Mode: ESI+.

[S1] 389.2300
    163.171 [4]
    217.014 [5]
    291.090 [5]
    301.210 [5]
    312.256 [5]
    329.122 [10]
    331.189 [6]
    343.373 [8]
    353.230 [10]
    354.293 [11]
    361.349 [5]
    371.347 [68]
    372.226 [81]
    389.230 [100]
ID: Best ion formula, uncertain: C21H34NaO5+. Retention 2.1 min.

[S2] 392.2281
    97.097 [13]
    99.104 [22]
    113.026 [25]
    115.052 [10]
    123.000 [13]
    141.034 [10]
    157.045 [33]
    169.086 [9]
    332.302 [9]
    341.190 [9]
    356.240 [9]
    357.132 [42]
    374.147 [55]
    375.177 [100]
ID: Best ion formula, uncertain: C18H34NO8+. This scan alone may not settle the call. Some main peaks are unassigned, so the spectrum may be mixed. Retention 2.2 min.

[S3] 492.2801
    113.117 [7]
    123.048 [11]
    125.097 [5] = C8H13O+
    155.131 [5]
    157.108 [11]
    362.181 [18] = C16H28NO8+
    415.074 [6]
    417.157 [5]
    432.221 [22]
    456.347 [6]
    457.276 [25]
    473.548 [8]
    474.313 [36]
    475.254 [100] = C23H39O10+ loss of NH3
ID: Composition C23H42NO10+; not identified further. This scan alone may not settle the call. Retention 2.2 min.

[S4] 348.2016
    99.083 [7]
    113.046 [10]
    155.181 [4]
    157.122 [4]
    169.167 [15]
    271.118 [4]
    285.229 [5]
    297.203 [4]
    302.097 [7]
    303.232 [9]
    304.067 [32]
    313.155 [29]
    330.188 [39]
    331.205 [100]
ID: Best ion formula, uncertain: C16H30NO7+. This scan alone may not settle the call. Some main peaks are unassigned, so the spectrum may be mixed. Retention 2.2 min.

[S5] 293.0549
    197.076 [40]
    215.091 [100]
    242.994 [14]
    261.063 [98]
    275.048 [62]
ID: Reads as inorganic or metal-containing ion. This scan alone may not settle the call. Retention 2.3 min.

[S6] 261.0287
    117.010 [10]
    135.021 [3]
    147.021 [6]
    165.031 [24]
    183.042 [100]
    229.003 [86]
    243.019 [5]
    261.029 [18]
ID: Reads as metal adduct ion. Retention 2.3 min.

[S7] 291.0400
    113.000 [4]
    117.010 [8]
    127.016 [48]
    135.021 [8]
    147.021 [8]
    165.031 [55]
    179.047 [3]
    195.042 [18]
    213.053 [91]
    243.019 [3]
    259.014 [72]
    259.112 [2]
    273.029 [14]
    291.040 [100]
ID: Reads as metal adduct ion. Retention 2.4 min.

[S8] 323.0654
    97.005 [22] = CH6O3P+
    101.060 [4]
    117.010 [3]
    127.016 [100] = C2H8O4P+
    147.021 [3]
    149.036 [7] = C5H10O3P+
    165.031 [2]
    167.047 [8] = C5H12O4P+
    179.047 [7] = C6H12O4P+
    197.058 [43] = C6H14O5P+
    227.068 [33] = C7H16O6P+ loss of CH5O3P
    245.079 [23]
    273.029 [9] = C7H15O7P2+ loss of CH6O2
ID: Best ion formula, uncertain: C8H21O9P2+. Retention 2.4 min.

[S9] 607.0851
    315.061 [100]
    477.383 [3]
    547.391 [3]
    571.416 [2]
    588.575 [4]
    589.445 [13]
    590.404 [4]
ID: Ranked ion formulas (unconfirmed): C25H23N2O14S+ 0.14; C28H19N2O14+ 0.14. Retention 2.5 min.

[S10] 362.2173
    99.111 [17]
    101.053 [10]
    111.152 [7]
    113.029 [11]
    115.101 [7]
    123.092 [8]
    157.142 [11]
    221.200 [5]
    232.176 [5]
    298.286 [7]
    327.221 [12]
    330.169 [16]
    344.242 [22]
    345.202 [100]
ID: Composition C17H32NO7+; not identified further. This scan alone may not settle the call. Retention 2.5 min.

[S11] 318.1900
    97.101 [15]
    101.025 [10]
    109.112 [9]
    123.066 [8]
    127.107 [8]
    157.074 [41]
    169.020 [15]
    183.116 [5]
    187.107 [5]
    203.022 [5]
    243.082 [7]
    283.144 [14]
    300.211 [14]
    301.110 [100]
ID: Composition C15H28NO6+; not identified further. This scan alone may not settle the call. Some main peaks are unassigned, so the spectrum may be mixed. Retention 2.5 min.

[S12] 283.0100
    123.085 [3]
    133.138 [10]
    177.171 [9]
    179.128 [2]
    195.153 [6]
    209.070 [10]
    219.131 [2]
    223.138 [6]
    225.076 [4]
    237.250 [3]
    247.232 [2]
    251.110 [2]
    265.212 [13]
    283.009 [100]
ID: Unassigned. Retention 2.7 min.

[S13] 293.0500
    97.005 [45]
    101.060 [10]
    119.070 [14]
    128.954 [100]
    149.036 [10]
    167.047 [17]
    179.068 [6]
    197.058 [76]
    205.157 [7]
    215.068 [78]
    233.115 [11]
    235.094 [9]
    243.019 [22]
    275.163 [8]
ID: Low-mass fragments fit 119.070 C5H11O3+, 101.060 C5H9O2+. Retention 2.7 min.

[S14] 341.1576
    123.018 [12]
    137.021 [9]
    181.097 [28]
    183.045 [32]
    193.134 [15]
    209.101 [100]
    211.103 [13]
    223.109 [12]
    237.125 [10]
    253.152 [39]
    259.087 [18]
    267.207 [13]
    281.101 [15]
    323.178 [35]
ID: Best ion formula, uncertain: C15H26NaO7+. This scan alone may not settle the call. Retention 2.8 min.

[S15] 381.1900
    123.042 [6] = C5H8NaO2+
    137.058 [4] = C6H10NaO2+
    179.105 [3] = C9H16NaO2+
    181.084 [3] = C8H14NaO3+
    193.084 [3] = C9H14NaO3+
    193.120 [3] = C10H18NaO2+
    209.079 [11] = C9H14NaO4+
    223.094 [4] = C10H16NaO4+
    267.121 [13] = C12H20NaO5+
    281.136 [4] = C13H22NaO5+
    293.136 [3] = C14H22NaO5+ loss of C4H8O2
    293.173 [3] = C15H26NaO4+ loss of C3H4O3
    321.167 [3] = C16H26NaO5+ loss of C2H4O2
    381.188 [100] = C18H30NaO7+ (precursor)
ID: Ion C18H30NaO7+, likely [M+Na]+ of C18H30O7; structure open. Retention 2.8 min.

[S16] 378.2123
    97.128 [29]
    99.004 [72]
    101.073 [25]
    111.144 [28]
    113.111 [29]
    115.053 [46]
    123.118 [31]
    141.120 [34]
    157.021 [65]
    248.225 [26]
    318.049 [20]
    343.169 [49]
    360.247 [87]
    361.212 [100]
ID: Not annotated. Retention 2.9 min.

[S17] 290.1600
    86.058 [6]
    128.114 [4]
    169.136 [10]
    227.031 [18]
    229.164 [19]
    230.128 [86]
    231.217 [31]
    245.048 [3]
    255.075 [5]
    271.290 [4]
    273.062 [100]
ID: Composition C13H24NO6+; not identified further. This scan alone may not settle the call. Retention 2.9 min.

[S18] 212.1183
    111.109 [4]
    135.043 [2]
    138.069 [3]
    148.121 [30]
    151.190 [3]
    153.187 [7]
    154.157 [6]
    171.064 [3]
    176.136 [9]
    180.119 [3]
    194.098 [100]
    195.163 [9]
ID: Best ion formula, uncertain: C13H14N3+. This scan alone may not settle the call. Retention 3.0 min.

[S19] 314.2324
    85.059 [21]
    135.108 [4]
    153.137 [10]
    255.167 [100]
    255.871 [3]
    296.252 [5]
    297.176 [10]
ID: Best ion formula, uncertain: C17H32NO4+. This scan alone may not settle the call. Retention 3.0 min.

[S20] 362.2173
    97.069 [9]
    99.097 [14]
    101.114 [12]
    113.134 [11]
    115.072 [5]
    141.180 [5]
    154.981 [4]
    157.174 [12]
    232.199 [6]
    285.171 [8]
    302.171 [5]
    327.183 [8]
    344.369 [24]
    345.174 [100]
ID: Composition C17H32NO7+; not identified further. This scan alone may not settle the call. Some main peaks are unassigned, so the spectrum may be mixed. Retention 3.0 min.

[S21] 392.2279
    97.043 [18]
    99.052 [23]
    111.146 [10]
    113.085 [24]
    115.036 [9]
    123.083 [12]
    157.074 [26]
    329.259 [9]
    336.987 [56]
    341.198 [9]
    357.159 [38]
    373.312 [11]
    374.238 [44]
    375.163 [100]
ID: Best ion formula, uncertain: C19H30N5O4+. This scan alone may not settle the call. Retention 3.1 min.

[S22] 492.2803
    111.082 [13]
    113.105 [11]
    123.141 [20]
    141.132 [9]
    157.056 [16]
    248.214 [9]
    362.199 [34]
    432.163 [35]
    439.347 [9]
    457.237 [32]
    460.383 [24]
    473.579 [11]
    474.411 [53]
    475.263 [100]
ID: Composition C23H42NO10+; not identified further. This scan alone may not settle the call. Retention 3.1 min.

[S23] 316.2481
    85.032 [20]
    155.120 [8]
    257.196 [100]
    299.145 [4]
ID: Best ion formula, uncertain: C17H34NO4+. Retention 3.3 min.

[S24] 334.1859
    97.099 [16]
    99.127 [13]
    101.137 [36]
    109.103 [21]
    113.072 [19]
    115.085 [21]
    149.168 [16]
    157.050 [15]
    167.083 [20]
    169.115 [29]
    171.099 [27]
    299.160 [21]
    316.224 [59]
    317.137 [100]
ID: Composition C15H28NO7+; not identified further. This scan alone may not settle the call. Some main peaks are unassigned, so the spectrum may be mixed. Retention 3.3 min.

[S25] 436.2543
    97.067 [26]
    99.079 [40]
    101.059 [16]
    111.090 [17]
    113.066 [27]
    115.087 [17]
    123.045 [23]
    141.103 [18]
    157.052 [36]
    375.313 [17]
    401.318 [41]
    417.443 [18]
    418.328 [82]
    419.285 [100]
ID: Best ion formula, uncertain: C20H38NO9+. This scan alone may not settle the call. Retention 3.5 min.

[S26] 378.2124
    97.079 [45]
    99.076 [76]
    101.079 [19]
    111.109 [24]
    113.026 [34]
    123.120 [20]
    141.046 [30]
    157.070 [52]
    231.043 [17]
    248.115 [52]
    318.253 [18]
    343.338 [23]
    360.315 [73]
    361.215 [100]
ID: Best ion formula, uncertain: C17H32NO8+. This scan alone may not settle the call. Some main peaks are unassigned, so the spectrum may be mixed. Retention 3.5 min.

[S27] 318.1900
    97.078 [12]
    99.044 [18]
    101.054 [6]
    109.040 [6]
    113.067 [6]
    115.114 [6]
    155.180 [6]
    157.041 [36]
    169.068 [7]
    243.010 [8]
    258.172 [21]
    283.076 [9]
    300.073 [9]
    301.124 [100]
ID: Composition C15H28NO6+; not identified further. This scan alone may not settle the call. Retention 3.6 min.

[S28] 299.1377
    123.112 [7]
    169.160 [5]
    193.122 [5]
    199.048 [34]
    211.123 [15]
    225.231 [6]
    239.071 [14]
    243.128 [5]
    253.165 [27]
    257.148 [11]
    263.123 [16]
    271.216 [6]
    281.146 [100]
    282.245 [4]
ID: Best ion formula, uncertain: C17H19N2O3+. This scan alone may not settle the call. Retention 3.6 min.

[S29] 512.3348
    104.107 [37] = C5H14NO+
    184.074 [100] = C5H15NO4P+
    258.110 [2]
    311.258 [2]
    494.325 [11] = C24H49NO7P+ loss of H2O
    512.335 [37] = C24H51NO8P+ (precursor)
ID: A weak lead: LPC 16:0;O, C24H50NO8P, [M+H]+. Retention 3.7 min.

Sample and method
Species: Homo sapiens
Instrument: LTQ Velos ETD
Study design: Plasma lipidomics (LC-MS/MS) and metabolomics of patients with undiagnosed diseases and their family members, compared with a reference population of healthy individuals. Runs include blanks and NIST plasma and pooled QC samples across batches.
Method: LC-MS/MS lipidomics, positive mode
Material: blood plasma
Data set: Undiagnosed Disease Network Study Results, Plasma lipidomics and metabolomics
